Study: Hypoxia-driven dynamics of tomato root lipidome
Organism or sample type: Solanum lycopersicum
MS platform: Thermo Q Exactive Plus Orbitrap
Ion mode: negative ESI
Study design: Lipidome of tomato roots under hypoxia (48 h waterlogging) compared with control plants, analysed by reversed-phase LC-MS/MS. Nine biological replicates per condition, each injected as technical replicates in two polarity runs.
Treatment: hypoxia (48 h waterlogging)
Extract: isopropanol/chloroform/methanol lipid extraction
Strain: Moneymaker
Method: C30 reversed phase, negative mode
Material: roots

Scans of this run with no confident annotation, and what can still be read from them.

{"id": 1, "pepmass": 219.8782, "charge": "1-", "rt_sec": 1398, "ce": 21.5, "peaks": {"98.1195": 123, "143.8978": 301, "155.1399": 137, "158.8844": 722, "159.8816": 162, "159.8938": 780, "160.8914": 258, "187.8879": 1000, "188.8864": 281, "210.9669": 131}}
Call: Likely inorganic or metal-containing ion.

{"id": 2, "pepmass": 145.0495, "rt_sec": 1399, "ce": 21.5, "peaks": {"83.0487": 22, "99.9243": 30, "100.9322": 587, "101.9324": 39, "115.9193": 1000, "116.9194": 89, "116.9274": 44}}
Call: Likely inorganic or metal-containing ion. The spectrum may be mixed.

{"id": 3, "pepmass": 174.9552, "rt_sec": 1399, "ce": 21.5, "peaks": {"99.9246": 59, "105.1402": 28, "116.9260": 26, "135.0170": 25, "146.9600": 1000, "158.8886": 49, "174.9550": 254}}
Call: Best ion formula, uncertain: C4ClN2O4-.
Structure candidates for C4HClN2O4 [M-H]-, most likely first: 13% 1-chloro-1,3-diazinane-2,4,5,6-tetrone, O=C1NC(=O)N(Cl)C(=O)C1=O | 9% O=C1NC(=O)C(=O)N(Cl)C1=O (in silico) | 78% not listed
Assigned peaks: 174.9550 precursor | 146.9600 C3ClN2O3- (loss of CO)

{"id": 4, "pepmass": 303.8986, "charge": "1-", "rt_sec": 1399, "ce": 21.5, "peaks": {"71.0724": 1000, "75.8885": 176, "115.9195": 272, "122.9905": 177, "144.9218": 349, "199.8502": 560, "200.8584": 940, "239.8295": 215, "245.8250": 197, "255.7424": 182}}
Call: Likely inorganic or metal-containing ion.

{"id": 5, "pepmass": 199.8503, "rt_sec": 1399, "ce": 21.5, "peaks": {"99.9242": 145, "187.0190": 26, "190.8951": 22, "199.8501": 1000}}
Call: Likely inorganic or metal-containing ion. A better scan would help confirm this.

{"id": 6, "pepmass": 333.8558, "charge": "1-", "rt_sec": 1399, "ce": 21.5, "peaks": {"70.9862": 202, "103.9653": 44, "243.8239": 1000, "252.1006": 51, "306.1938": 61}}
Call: Likely inorganic or metal-containing ion.

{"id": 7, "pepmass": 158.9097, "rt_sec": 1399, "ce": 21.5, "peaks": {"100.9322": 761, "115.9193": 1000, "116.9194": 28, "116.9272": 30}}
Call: Likely inorganic or metal-containing ion. The spectrum may be mixed.

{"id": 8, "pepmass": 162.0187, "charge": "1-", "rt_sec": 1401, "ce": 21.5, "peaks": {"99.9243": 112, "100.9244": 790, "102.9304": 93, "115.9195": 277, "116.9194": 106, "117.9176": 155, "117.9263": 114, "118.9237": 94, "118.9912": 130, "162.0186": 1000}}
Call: Likely inorganic or metal-containing ion. The spectrum may be mixed.
